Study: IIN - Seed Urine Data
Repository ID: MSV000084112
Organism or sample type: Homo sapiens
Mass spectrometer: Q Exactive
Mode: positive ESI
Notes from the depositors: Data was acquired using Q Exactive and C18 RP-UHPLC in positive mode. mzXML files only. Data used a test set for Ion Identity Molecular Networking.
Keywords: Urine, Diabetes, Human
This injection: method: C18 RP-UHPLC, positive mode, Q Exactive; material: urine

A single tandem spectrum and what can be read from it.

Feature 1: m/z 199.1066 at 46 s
    121.028: 85% C7H5O2+ loss of C2H10N2O
    121.076: 40% C7H9N2+ loss of C2H6O3
    122.032: 61%
    123.033: 100%
    135.080: 45%
    153.139: 82%
    163.087: 85% C9H11N2O+ loss of 2 H2O
    171.088: 76%
    181.098: 70% C9H13N2O2+ loss of H2O
    199.109: 78% precursor
Interpretation: Best ion formula, uncertain: C9H15N2O3+. A better scan would help confirm this.
